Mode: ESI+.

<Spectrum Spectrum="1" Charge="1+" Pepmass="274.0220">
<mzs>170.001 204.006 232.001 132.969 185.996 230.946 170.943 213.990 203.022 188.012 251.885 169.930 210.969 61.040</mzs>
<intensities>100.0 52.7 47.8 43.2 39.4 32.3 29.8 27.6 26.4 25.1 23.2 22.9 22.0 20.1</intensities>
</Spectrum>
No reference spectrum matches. Formula candidates: C9H9ClN3O5+ 0.18. Retention 12.3 min.

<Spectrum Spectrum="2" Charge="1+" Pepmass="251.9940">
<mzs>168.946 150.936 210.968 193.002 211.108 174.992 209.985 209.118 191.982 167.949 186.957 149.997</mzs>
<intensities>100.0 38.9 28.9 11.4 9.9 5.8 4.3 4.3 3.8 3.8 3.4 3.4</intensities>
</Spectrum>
Likely inorganic or metal-containing ion. Retention 12.4 min.

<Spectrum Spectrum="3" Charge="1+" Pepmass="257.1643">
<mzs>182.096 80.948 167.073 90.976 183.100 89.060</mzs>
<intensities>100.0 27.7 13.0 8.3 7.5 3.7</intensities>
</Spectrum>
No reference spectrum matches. Formula candidates: C16H21N2O+ 0.93. If right, neutral C16H20N2O, [M+H]+. Retention 11.8 min.

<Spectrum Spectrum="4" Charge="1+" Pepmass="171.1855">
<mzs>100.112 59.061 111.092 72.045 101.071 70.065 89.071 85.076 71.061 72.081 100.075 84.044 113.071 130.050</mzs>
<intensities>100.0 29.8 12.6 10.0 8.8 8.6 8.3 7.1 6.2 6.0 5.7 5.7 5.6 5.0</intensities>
<annotation>"C6H14N+ (C4H9N lost)" "C2H7N2+ (C8H16 lost)" "" "" "" "C4H8N+ (C6H15N lost)" "" "C4H9N2+ (C6H14 lost)" "C3H7N2+ (C7H16 lost)" "C4H10N+ (C6H13N lost)" "" "" "" ""</annotation>
</Spectrum>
Likely formula C10H22N2 ([M+H]+, ion C10H23N2+). Retention 11.8 min.

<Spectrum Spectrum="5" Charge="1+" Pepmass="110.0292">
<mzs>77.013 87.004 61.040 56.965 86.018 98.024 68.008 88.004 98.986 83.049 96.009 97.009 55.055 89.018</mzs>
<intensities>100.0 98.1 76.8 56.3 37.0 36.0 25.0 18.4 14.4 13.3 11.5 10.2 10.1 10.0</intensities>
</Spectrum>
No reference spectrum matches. Formula: undetermined. Retention 12.5 min.

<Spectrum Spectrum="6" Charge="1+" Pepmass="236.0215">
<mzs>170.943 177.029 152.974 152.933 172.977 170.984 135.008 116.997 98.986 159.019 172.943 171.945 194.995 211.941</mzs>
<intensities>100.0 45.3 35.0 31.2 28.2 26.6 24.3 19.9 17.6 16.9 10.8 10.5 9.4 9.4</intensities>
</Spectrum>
Likely inorganic or metal-containing ion. Retention 12.0 min.

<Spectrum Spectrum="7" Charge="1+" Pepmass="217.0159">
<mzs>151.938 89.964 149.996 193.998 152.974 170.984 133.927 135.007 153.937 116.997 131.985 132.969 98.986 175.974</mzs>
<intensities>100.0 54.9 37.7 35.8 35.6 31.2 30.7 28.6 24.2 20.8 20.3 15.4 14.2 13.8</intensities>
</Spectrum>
Likely inorganic or metal-containing ion. Retention 12.0 min.

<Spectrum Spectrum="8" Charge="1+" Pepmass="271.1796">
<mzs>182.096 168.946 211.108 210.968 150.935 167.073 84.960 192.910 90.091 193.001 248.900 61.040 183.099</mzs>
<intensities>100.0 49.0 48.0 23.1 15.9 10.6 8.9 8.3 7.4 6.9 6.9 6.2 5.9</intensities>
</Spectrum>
Tentatively Doxylamine, CN(C)CCOC(C)(c1ccccc1)c1ccccn1 (C17H22N2O, [M+H]+). Much of the strong signal is not assigned to this ion. Retention 12.4 min.

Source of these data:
Species: Homo sapiens
Acquired on: Q Exactive
Study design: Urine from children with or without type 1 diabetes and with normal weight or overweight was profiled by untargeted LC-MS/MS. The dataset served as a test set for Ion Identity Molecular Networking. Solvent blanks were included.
Clinical group: type 1 diabetes, overweight
Method: C18 RP-UHPLC, positive mode, Q Exactive
Material: urine
Data set: IIN - Seed Urine Data
